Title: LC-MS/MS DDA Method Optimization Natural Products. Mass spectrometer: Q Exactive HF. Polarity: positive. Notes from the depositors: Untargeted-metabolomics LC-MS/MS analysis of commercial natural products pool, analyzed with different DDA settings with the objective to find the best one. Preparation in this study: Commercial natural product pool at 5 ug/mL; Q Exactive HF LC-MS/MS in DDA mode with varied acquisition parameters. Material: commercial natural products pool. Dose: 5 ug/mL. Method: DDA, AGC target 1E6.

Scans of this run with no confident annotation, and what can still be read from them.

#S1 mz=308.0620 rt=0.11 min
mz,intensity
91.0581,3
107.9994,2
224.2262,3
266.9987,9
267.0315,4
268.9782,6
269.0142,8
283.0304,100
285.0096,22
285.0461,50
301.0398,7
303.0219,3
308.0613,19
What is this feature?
Reads as metal adduct ion.

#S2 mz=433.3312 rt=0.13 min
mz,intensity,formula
52.0243,4,
57.0706,54,C4H9+
59.0563,4,
71.0862,100,C5H11+
85.1017,71,C6H13+
136.0297,4,
149.0234,72,C8H5O3+
237.2676,5,
358.8855,5,
What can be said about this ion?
C27H45O4+; most likely C27H44O4 as [M+H]+. No structure assigned. Class: Benzene and substituted derivatives.
Possible structures for C27H44O4 [M+H]+ (probability): CC(C)CCCCCCCOC(=O)c1ccccc1C(=O)OCCCCCCC(C)C (0.14) | 2-O-decyl 1-O-nonyl benzene-1,2-dicarboxylate, CCCCCCCCCCOC(=O)c1ccccc1C(=O)OCCCCCCCCC (0.09) | something else (0.77)

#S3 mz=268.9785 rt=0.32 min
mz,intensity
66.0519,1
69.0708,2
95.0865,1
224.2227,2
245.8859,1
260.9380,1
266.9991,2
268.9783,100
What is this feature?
Reads as inorganic or metal-containing ion. This scan alone may not settle the call.

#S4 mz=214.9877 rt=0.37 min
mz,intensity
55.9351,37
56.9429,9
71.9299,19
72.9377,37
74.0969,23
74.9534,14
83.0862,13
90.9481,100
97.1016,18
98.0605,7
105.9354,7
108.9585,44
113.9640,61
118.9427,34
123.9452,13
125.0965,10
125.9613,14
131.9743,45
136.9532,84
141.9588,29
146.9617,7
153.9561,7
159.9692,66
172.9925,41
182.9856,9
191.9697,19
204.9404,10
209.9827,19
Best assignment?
Reads as inorganic or metal-containing ion.

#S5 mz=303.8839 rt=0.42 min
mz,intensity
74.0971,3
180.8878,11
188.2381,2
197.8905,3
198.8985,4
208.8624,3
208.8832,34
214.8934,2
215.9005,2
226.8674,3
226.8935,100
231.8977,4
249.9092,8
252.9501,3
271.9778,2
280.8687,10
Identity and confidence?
Reads as inorganic or metal-containing ion.

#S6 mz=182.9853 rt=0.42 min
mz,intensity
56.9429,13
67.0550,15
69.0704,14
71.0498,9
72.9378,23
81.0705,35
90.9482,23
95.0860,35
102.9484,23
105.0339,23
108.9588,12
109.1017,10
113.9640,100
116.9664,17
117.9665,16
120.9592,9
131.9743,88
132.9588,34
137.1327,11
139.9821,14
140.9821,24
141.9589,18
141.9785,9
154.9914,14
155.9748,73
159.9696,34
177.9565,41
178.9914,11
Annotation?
Probably not a sample metabolite as such: iron adduct ion, FeC5H7N2O2+.

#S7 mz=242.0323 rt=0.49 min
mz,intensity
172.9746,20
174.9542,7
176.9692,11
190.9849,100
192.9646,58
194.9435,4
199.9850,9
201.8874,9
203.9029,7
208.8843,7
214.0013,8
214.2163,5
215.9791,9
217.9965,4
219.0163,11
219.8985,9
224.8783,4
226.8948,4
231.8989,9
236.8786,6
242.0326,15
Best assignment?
Reads as inorganic or metal-containing ion.

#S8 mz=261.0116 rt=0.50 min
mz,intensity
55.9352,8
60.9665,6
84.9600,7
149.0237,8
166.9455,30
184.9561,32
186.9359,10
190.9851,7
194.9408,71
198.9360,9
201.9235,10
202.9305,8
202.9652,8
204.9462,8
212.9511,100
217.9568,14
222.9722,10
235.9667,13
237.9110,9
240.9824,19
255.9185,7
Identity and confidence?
Reads as inorganic or metal-containing ion.

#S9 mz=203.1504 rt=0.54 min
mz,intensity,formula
59.0612,22,C2H7N2+ (C6H12N2O2 lost)
68.0501,69,C4H6N+ (C4H13N3O2 lost)
80.0501,93,C5H6N+ (C3H13N3O2 lost)
82.0657,17,C5H8N+ (C3H11N3O2 lost)
84.0450,100,C4H6NO+ (C4H13N3O lost)
85.0767,25,C4H9N2+ (C4H10N2O2 lost)
86.0605,77,C4H8NO+ (C4H11N3O lost)
89.0715,42,C3H9N2O+ (C5H10N2O lost)
97.0765,50,C5H9N2+ (C3H10N2O2 lost)
98.0605,51,C5H8NO+ (C3H11N3O lost)
99.0558,25,C4H7N2O+ (C4H12N2O lost)
108.0448,26,C6H6NO+ (C2H13N3O lost)
115.0870,16,C5H11N2O+ (C3H8N2O lost)
116.9721,22,
117.9798,14,
128.0707,50,C6H10NO2+ (C2H9N3 lost)
130.0977,62,C5H12N3O+ (C3H7NO lost)
134.0124,17,
137.0712,50,
144.9907,18,
145.0975,19,C6H13N2O2+ (C2H6N2 lost)
154.0976,18,C7H12N3O+ (CH7NO lost)
168.1131,28,C8H14N3O+ (H2O + NH3 lost)
171.0558,23,
175.0029,43,
176.9563,15,
186.1241,26,C8H16N3O2+ (NH3 lost)
193.0148,14,
Annotation?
C8H19N4O2+; most likely C8H18N4O2 as [M+H]+. No structure assigned.

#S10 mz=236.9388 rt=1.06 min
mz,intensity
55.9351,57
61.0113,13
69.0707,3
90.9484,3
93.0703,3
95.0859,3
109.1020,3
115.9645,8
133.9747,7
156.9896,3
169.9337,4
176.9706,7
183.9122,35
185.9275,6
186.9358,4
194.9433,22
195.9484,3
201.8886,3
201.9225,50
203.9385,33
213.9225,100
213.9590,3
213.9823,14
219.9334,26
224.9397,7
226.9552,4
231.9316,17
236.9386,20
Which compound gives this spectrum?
Reads as inorganic or metal-containing ion.

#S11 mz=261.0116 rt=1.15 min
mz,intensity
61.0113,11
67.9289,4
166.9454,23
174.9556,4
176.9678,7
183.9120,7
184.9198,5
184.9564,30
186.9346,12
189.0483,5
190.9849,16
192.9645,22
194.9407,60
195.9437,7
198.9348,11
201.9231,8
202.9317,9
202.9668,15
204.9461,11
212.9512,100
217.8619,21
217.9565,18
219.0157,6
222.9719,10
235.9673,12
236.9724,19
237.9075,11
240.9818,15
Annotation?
Reads as inorganic or metal-containing ion.

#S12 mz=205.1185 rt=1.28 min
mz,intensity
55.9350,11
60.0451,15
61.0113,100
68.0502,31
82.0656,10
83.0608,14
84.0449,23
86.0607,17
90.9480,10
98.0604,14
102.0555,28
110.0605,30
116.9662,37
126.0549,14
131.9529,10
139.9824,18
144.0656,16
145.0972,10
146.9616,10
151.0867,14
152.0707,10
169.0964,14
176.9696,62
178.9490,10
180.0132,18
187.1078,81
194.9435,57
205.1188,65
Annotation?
C8H17N2O4+; most likely C8H16N2O4 as [M+H]+. No structure assigned.

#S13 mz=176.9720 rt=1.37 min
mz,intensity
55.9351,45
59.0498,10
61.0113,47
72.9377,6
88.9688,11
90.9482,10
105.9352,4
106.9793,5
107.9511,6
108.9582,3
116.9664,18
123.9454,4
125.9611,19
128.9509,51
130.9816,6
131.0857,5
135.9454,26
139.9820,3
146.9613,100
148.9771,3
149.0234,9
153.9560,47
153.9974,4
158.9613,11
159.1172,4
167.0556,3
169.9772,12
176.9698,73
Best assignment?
Reads as inorganic or metal-containing ion.

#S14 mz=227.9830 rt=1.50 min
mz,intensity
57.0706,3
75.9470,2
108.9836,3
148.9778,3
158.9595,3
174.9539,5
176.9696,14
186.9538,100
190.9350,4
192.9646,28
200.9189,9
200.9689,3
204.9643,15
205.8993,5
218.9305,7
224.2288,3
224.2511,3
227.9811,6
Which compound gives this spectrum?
Reads as inorganic or metal-containing ion.

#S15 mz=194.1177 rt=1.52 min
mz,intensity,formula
58.0658,23,C3H8N+ (C8H8O2 lost)
82.9337,2,
107.0492,3,
135.0441,86,C8H7O2+ (C3H9N lost)
141.9707,9,
147.9571,2,
149.0598,3,
170.9731,8,
170.9973,6,
188.9883,2,
194.1176,100,precursor
Annotation?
C11H16NO2+; most likely C11H15NO2 as [M+H]+. No structure assigned. This scan alone may not settle the call.
Possible structures for C11H15NO2 [M+H]+ (probability): 1,3-Benzodioxolylbutanamine, CCC(N)Cc1ccc2c(c1)OCO2 (0.17) | something else (0.83)

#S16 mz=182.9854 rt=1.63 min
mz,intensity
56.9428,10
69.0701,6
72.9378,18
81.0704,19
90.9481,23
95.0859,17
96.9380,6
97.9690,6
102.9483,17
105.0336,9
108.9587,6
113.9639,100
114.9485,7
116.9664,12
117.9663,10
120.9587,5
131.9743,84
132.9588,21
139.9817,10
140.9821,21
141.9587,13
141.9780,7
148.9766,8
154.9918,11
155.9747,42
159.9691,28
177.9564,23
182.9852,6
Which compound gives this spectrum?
Reads as inorganic or metal-containing ion.

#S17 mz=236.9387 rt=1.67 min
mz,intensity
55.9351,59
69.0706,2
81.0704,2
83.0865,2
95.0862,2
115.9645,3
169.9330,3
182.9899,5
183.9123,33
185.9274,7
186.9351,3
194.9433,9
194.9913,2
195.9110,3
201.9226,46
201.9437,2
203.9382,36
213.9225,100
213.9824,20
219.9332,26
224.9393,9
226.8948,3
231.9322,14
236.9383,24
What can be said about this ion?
Reads as inorganic or metal-containing ion.

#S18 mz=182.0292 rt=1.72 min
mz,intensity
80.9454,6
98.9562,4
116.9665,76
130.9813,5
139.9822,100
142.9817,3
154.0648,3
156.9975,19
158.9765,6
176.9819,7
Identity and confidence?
Reads as inorganic or metal-containing ion.

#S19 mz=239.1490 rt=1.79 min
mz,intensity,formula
55.9351,2,
84.9601,2,
89.0602,100,C4H9O2+ (C6H14O4 lost)
91.0576,5,
95.0860,3,
107.0705,4,
130.0861,2,
133.0861,23,C6H13O3+ (C4H10O3 lost)
200.9176,2,
203.8828,4,
221.8936,4,
233.8935,3,
Best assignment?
C10H23O6+; most likely C10H22O6 as [M+H]+. No structure assigned. This scan alone may not settle the call.
Possible structures for C10H22O6 [M+H]+ (probability): pentaethylene glycol, OCCOCCOCCOCCOCCO (0.29) | something else (0.71)
